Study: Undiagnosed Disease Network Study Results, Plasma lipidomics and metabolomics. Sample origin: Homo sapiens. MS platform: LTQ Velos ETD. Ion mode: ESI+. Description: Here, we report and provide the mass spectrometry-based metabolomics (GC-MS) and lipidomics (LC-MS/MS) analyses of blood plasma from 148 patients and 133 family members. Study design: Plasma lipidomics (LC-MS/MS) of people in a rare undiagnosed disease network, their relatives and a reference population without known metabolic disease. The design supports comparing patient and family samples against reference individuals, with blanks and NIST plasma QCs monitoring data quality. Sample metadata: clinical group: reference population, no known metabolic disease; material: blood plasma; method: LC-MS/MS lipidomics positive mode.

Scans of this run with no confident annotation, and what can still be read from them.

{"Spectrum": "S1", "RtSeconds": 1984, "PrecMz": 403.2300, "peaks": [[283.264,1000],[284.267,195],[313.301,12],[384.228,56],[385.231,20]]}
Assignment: Tentative formulas, best first: C24H35O3S+ (52% of fragment height). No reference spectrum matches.

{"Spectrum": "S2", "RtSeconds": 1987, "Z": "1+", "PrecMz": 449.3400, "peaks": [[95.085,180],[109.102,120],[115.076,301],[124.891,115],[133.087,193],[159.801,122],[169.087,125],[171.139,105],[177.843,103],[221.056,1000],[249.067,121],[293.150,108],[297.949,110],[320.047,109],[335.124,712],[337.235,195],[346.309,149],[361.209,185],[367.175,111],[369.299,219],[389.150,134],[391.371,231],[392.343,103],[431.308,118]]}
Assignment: Small ions: 133.087 C6H13O3+, 115.076 C6H11O2+, 109.102 C8H13+, 95.085 C7H11+. No formula scored well. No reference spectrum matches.

{"Spectrum": "S3", "RtSeconds": 1991, "PrecMz": 263.2700, "peaks": [[104.992,75],[132.138,1000,"C7H18NO+"],[146.154,24]]}
Assignment: Best ion formula, uncertain: C14H35N2O2+.

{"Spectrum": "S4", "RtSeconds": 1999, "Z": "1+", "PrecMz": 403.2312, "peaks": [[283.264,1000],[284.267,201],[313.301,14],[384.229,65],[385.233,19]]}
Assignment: Best ion formula, uncertain: C20H35O8+. A better scan would help confirm this.

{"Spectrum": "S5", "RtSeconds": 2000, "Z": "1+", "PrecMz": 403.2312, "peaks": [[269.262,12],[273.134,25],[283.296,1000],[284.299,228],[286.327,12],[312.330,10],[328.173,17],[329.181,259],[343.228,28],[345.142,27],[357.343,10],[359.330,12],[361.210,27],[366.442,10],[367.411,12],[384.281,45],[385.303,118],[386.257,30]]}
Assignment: Best ion formula, uncertain: C20H35O8+. A better scan would help confirm this. Some main peaks are unassigned, so the spectrum may be mixed.

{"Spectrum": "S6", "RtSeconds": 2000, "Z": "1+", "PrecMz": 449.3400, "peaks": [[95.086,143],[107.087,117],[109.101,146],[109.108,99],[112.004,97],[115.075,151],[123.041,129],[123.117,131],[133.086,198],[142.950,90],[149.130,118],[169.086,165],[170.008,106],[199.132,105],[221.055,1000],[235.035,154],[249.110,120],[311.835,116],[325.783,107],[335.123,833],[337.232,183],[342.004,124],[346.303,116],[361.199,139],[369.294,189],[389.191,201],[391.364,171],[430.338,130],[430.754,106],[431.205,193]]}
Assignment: Small ions: 170.008 C6H4NO5+, 123.117 C9H15+, 112.004 C4H2NO3+, 109.101 C8H13+, 95.086 C7H11+. No formula scored well. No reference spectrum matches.

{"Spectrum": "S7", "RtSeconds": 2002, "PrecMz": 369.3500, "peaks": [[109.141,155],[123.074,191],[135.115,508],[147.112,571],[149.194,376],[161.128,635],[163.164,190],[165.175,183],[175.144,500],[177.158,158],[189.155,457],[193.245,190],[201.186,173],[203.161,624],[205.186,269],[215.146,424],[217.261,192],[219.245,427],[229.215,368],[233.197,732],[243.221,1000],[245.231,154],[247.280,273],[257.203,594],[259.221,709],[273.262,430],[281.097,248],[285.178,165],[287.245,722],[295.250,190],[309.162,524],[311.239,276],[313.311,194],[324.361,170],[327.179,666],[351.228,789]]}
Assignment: The ion is C27H45+. A better scan would help confirm this. Some main peaks are unassigned, so the spectrum may be mixed.

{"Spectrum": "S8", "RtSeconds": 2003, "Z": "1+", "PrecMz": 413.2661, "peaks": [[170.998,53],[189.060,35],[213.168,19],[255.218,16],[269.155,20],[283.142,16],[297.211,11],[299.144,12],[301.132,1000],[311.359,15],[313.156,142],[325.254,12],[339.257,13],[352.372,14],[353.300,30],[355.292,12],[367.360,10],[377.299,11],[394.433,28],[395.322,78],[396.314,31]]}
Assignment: Best ion formula, uncertain: C24H38NaO4+. Another ion of the same compound would help confirm this. Some main peaks are unassigned, so the spectrum may be mixed.

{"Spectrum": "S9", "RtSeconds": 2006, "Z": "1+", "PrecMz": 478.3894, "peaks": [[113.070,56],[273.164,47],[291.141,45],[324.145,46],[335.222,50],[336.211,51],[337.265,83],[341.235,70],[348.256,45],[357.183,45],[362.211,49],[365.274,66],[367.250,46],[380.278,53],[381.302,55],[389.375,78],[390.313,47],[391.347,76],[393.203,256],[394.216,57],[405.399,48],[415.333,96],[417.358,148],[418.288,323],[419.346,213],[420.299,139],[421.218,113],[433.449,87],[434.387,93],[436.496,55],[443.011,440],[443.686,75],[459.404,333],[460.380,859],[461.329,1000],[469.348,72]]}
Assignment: Best ion formula, uncertain: C29H52NO4+. Some main peaks are unassigned, so the spectrum may be mixed.

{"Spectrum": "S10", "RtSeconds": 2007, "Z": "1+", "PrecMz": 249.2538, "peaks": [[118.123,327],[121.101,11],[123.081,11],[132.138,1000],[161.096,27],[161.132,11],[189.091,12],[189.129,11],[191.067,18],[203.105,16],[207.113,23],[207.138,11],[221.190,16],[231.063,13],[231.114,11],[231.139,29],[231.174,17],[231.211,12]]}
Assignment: Small ions: 132.138 C7H18NO+, 118.123 C6H16NO+. No formula scored well. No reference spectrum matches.

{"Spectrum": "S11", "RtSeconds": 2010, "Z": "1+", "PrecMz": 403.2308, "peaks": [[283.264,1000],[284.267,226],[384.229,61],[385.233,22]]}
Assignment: Best ion formula, uncertain: C20H35O8+. A better scan would help confirm this.

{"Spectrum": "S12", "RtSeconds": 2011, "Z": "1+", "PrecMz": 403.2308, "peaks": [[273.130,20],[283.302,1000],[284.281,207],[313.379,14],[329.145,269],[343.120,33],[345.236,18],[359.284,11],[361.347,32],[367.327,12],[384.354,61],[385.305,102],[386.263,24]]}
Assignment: Best ion formula, uncertain: C20H35O8+. A better scan would help confirm this. Some main peaks are unassigned, so the spectrum may be mixed.

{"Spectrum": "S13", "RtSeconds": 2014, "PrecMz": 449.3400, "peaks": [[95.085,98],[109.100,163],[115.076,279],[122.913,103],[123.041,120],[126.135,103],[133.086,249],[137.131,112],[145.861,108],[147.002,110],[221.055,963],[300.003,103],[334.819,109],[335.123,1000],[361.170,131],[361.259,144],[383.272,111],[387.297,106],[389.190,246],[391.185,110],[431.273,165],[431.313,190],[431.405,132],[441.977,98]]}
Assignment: Small ions: 133.086 C6H13O3+, 115.076 C6H11O2+. No formula scored well. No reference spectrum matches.

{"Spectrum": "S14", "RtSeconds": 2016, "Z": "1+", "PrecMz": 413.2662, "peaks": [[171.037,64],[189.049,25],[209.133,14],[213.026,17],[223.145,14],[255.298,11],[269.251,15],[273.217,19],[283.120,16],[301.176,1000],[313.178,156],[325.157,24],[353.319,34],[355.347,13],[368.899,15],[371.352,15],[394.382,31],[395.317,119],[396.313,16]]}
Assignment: Best ion formula, uncertain: C24H38NaO4+. Another ion of the same compound would help confirm this.

{"Spectrum": "S15", "RtSeconds": 2016, "PrecMz": 263.2700, "peaks": [[104.992,77],[132.138,1000,"C7H18NO+"],[146.154,19],[245.227,12]]}
Assignment: Best ion formula, uncertain: C14H35N2O2+.

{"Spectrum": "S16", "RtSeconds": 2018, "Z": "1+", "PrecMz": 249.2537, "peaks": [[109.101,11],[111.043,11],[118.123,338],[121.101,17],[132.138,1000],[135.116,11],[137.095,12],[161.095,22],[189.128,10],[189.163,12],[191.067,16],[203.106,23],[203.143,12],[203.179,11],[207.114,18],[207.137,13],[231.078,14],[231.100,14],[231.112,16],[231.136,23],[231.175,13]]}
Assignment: Small ions: 132.138 C7H18NO+, 118.123 C6H16NO+. No formula scored well. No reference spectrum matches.
